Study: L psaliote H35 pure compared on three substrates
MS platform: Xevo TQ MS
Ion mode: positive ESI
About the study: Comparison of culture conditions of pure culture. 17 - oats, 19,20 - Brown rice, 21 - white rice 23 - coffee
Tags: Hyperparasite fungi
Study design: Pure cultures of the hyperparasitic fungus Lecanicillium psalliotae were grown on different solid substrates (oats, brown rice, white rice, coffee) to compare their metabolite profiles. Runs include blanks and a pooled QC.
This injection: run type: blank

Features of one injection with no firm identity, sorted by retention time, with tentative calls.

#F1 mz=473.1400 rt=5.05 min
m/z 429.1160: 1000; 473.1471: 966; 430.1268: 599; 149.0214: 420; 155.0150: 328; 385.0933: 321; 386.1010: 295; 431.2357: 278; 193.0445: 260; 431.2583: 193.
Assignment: Unknown.

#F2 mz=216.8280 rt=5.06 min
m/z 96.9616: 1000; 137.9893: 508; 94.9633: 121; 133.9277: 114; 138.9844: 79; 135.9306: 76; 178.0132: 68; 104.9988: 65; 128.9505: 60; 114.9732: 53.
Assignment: Likely inorganic or metal-containing ion.

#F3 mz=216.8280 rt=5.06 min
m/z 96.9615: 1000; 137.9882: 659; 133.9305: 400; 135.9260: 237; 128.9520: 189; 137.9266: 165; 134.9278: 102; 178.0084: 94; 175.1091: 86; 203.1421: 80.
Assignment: Likely inorganic or metal-containing ion. This scan alone may not settle the call.

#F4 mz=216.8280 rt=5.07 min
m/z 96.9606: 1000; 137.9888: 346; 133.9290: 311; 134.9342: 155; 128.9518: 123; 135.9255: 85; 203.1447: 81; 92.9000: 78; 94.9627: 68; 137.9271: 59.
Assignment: Likely inorganic or metal-containing ion.

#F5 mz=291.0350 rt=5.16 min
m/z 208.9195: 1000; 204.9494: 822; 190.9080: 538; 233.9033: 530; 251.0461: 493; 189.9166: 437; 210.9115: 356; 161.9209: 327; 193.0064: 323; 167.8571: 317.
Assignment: Likely inorganic or metal-containing ion.

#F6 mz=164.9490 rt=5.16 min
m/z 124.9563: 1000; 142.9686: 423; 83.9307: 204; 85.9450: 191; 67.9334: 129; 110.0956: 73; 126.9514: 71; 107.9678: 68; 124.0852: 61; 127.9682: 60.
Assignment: Likely inorganic or metal-containing ion.

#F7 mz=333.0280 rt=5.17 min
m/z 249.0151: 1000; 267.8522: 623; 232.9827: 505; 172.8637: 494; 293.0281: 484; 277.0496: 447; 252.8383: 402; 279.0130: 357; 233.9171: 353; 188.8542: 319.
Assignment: Likely inorganic or metal-containing ion.

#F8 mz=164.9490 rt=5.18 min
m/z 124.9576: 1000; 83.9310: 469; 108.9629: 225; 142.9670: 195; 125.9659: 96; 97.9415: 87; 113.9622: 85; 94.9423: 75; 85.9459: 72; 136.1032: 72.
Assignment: Likely inorganic or metal-containing ion.

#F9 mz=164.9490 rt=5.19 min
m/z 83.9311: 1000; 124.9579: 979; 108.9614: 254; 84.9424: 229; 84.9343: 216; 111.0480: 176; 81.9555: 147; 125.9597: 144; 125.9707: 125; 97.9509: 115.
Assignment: Likely inorganic or metal-containing ion.

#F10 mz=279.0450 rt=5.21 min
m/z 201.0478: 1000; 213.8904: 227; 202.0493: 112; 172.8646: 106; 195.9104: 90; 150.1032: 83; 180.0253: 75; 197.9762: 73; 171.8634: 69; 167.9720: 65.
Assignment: Likely inorganic or metal-containing ion.

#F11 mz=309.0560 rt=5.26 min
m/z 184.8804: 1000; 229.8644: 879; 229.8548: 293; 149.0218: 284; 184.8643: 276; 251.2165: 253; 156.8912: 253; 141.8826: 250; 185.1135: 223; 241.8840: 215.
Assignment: Likely inorganic or metal-containing ion.

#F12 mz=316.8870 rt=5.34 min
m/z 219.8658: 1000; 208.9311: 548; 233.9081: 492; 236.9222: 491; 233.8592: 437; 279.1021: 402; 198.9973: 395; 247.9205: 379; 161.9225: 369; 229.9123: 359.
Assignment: Likely inorganic or metal-containing ion.

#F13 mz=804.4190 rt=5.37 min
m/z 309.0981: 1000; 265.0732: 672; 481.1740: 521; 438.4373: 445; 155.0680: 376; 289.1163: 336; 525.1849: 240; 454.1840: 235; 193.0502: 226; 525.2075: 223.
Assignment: Unknown.

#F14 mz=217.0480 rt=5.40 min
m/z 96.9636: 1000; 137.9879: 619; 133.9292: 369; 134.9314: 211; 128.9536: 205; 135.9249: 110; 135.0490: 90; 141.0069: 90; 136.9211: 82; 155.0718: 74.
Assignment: Likely inorganic or metal-containing ion.

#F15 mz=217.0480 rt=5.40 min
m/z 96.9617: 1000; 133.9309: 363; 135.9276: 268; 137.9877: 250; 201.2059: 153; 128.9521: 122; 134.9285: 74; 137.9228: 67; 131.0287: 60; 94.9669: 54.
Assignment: Likely inorganic or metal-containing ion.

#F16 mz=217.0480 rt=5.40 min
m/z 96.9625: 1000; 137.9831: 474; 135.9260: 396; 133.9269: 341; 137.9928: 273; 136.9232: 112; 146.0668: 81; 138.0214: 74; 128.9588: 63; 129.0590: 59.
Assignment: Likely inorganic or metal-containing ion. This scan alone may not settle the call.

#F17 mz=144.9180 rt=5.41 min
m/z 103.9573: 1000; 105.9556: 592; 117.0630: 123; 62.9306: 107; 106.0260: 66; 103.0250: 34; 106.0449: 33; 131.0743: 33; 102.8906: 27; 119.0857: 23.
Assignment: Likely inorganic or metal-containing ion.

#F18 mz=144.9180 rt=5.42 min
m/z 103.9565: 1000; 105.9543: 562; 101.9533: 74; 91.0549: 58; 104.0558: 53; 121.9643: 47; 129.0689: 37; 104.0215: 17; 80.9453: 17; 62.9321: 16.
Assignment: Likely inorganic or metal-containing ion.

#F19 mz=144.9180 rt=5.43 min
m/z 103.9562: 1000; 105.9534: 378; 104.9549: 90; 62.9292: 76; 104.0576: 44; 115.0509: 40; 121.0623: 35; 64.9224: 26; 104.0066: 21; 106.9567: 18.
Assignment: Likely inorganic or metal-containing ion.

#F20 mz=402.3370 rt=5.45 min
m/z 283.2638: 1000 = C18H35O2+; 284.2655: 252; 339.8067: 53; 224.8448: 50; 279.8543: 26; 236.9168: 24; 285.2696: 19; 320.8780: 18; 337.2165: 15; 191.0188: 15.
Assignment: The ion is C26H44NO2+. This scan alone may not settle the call.

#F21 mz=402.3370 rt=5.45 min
m/z 283.2627: 1000 = C18H35O2+; 284.2610: 134; 365.1372: 37; 285.2726: 32; 314.9460: 19; 212.9094: 18; 150.0086: 15; 264.7903: 15; 244.7926: 15; 321.9089: 14.
Assignment: The ion is C26H44NO2+. This scan alone may not settle the call.

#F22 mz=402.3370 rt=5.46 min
m/z 283.2631: 1000 = C18H35O2+; 284.2689: 204; 285.2672: 25; 323.0220: 21; 268.9006: 21; 322.9753: 19; 365.1984: 17; 189.9735: 15; 300.8573: 13; 283.2229: 13.
Assignment: The ion is C26H44NO2+. This scan alone may not settle the call.

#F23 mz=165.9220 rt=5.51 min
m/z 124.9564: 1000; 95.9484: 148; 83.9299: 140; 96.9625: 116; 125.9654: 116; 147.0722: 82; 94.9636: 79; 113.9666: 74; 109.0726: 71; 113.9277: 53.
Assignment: Likely inorganic or metal-containing ion.

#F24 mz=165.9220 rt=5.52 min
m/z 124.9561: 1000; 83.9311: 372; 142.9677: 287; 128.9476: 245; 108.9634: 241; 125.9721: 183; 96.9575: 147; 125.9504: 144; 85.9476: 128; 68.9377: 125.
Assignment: Likely inorganic or metal-containing ion.

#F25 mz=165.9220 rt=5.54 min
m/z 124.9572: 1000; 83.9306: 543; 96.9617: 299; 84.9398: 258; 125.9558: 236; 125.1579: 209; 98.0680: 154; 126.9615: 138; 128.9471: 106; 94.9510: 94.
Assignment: Likely inorganic or metal-containing ion.

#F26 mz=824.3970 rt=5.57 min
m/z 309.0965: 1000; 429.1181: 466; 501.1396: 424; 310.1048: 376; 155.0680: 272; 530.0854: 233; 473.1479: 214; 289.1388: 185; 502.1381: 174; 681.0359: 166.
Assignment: No annotation.

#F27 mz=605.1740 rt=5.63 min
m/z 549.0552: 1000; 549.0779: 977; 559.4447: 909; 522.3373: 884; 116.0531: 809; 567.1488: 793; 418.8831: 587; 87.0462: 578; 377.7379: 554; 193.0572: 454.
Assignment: No confident match or formula.

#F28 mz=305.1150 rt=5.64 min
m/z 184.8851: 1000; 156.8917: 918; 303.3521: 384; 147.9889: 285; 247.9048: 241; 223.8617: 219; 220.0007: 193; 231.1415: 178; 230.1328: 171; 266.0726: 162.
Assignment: Not annotated.

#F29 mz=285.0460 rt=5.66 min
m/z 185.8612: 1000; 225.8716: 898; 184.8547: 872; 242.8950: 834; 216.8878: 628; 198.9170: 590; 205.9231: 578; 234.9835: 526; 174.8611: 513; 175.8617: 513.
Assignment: Likely inorganic or metal-containing ion.

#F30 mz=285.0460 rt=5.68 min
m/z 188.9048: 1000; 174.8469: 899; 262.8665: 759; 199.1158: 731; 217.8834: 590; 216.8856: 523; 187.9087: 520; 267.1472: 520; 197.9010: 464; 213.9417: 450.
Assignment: Likely inorganic or metal-containing ion.

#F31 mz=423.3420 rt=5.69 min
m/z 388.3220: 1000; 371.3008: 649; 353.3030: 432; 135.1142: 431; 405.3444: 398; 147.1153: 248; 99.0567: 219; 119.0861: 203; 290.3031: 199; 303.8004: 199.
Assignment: Unknown.

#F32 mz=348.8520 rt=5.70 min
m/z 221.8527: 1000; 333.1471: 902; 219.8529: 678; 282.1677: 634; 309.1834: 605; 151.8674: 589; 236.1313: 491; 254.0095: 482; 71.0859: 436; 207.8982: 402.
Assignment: Not annotated.

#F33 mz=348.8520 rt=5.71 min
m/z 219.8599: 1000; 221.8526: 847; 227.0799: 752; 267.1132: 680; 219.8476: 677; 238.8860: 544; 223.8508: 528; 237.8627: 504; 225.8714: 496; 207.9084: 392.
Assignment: Likely inorganic or metal-containing ion.

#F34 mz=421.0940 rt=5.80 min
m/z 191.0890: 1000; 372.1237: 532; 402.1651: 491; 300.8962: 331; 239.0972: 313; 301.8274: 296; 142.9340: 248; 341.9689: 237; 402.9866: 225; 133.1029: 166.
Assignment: No annotation.
